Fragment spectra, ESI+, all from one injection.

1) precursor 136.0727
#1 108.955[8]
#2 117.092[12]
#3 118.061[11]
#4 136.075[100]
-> Ion formula probably C6H11NNaO+. Another ion of the same compound would help confirm this. Retention 78 s.

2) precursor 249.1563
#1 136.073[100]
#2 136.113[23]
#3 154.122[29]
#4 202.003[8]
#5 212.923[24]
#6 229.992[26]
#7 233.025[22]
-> Ion formula probably C12H22N2NaO2+. Another ion of the same compound would help confirm this. (p = 0.86). Retention 88 s.

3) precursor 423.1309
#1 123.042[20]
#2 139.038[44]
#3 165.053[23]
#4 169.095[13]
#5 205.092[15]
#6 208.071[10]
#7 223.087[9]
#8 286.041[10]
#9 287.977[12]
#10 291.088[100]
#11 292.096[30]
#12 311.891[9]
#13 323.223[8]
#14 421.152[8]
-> Neutral losses: C5H8O4 to 291.088. Fragment formulas: 291.088 C15H15O6+, 165.053 C9H9O3+, 139.038 C7H7O3+, 123.042 C7H7O2+. Tentatively Oc1ccc(C2Oc3cc(OC4OCC(O)C(O)C4O)cc(O)c3CC2O)cc1O or a related isomer (C20H22O10, [M+H]+). Class: Flavonoids. (p = 0.58). Retention 120 s.
Ranked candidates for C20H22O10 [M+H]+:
  0.22 Oc1ccc(C2Oc3cc(OC4OCC(O)C(O)C4O)cc(O)c3CC2O)cc1O
  0.09 OCC1OC(Oc2cc(O)c3c(c2)OC(c2ccc(O)c(O)c2)C(O)C3)C(O)C1O
  0.08 OCC1OC(OC2Cc3c(O)cc(O)cc3OC2c2ccc(O)c(O)c2)C(O)C1O
  0.61 other

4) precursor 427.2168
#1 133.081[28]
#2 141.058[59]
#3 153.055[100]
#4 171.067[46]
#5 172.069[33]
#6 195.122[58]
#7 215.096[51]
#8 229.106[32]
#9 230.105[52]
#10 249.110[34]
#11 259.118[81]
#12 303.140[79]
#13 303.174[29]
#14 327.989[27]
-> Not annotated. Retention 134 s.

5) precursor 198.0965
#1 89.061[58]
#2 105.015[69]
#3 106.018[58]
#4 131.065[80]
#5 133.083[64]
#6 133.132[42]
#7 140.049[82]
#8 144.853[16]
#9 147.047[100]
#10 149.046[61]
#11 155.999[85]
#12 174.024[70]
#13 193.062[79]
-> By mass alone: 133.132 C6H17N2O+, 89.061 C4H9O2+. Possible markers: 89.061 (polyethylene glycol unit). Retention 147 s.

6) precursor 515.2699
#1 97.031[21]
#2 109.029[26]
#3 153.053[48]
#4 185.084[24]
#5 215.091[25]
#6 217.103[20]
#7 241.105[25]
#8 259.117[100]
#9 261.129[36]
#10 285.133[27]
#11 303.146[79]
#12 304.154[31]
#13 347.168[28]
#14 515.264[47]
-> Not annotated. Retention 154 s.

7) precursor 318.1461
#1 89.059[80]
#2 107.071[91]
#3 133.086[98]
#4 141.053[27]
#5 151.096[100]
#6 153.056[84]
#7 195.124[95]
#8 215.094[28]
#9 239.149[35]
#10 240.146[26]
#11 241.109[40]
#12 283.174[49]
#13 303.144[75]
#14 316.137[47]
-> By mass alone: 89.059 C4H9O2+. Possible markers: 89.059 (polyethylene glycol unit). Formula candidates: C16H20N3O4+, score 0.15. Retention 161 s.

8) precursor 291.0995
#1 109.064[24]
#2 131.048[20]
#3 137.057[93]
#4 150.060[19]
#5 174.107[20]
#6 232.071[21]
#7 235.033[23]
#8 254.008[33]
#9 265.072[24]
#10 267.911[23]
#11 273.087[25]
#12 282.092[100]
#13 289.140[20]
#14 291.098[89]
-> Neutral losses: H2O to 273.087. Retention 180 s.

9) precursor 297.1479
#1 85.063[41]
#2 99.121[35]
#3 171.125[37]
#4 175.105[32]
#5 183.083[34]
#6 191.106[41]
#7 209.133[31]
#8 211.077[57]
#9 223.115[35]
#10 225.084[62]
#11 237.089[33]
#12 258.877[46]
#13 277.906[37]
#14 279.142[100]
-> Fragments: 211.077 C14H11O2+, 191.106 C12H15O2+, 85.063 C5H9O+. Ion formula probably C19H21O3+. Much of the strong signal is not assigned to this ion. Retention 193 s.

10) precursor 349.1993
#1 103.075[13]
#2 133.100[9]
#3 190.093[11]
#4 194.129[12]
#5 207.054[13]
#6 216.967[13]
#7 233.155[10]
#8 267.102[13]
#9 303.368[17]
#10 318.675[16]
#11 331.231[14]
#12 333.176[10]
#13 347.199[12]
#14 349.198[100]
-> Unassigned. Retention 245 s.

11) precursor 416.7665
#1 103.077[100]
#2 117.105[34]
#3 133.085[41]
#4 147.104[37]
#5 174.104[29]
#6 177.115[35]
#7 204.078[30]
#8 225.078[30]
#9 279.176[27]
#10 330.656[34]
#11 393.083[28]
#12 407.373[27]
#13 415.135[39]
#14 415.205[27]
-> By mass alone: 103.077 C5H11O2+. Retention 252 s.

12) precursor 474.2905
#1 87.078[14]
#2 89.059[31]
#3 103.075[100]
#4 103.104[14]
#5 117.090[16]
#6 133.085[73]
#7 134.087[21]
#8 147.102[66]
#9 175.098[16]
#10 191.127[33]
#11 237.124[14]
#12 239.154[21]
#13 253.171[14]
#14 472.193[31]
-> By mass alone: 89.059 C4H9O2+. Possible markers: 89.059 (polyethylene glycol unit). Retention 256 s.

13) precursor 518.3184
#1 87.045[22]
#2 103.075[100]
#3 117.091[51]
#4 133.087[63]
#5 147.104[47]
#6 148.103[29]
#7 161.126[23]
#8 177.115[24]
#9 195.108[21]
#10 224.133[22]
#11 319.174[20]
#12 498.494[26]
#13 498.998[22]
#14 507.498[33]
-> Ion formula probably C22H48NO12+. Retention 259 s.

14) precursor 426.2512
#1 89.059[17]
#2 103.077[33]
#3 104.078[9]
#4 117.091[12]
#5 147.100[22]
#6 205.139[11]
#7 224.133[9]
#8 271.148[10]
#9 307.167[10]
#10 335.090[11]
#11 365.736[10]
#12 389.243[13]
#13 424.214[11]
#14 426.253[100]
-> By mass alone: 103.077 C5H11O2+, 89.059 C4H9O2+. Possible markers: 89.059 (polyethylene glycol unit). Retention 265 s.

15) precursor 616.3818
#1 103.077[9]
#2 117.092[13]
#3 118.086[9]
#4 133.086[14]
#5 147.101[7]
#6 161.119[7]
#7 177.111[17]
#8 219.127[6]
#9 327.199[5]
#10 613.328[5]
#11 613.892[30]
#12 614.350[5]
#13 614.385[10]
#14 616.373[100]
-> By mass alone: 118.086 C5H12NO2+, 103.077 C5H11O2+. Retention 297 s.

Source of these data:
Organism or sample type: Homo sapiens
Instrument: maXis
This injection: method: C18 reverse phase, ESI positive, maXis; clinical group: healthy; material: facial skin swab; extract: ethanol-water 1:1
Title: Shiseido skin samples
